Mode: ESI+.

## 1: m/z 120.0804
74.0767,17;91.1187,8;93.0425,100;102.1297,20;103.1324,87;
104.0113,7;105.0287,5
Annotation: Tentative composition C8H10N+. This scan alone may not settle the call. Some main peaks are unassigned, so the spectrum may be mixed. It comes off at 494 s.

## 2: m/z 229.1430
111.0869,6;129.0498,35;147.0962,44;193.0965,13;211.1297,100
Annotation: Tentative composition C12H21O4+. This scan alone may not settle the call. It comes off at 494 s.

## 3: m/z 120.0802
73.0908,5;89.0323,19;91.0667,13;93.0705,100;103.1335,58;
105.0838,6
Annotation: Tentative composition C8H10N+. This scan alone may not settle the call. (p = 0.88). It comes off at 495 s.
Assigned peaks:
  93.0705 C7H9+ (HCN lost)

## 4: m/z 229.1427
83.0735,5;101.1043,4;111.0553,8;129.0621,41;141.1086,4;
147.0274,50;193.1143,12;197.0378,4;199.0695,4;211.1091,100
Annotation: Tentative composition C12H21O4+. This scan alone may not settle the call. Some main peaks are unassigned, so the spectrum may be mixed. It comes off at 495 s.

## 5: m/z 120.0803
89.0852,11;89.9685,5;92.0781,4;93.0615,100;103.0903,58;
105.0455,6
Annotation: Tentative composition C8H10N+. This scan alone may not settle the call. Some main peaks are unassigned, so the spectrum may be mixed. It comes off at 496 s.

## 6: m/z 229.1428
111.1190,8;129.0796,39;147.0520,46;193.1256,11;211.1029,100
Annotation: Ion formula C12H21O4+; adduct and structure open. This scan alone may not settle the call. Some main peaks are unassigned, so the spectrum may be mixed. It comes off at 496 s.

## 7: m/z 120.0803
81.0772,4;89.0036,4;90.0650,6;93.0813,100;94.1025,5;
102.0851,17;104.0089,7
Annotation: Tentative composition C8H10N+. This scan alone may not settle the call. Some main peaks are unassigned, so the spectrum may be mixed. It comes off at 497 s.

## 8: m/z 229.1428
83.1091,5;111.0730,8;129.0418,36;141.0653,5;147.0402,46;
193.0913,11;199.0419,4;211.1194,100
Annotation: Ion formula C12H21O4+; adduct and structure open. This scan alone may not settle the call. Some main peaks are unassigned, so the spectrum may be mixed. It comes off at 497 s.

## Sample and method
MS platform: LTQ Orbitrap Velos (Thermo Scientific)
Study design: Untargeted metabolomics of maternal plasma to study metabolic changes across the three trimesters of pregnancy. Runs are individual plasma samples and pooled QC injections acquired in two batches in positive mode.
Run type: pooled QC
Project: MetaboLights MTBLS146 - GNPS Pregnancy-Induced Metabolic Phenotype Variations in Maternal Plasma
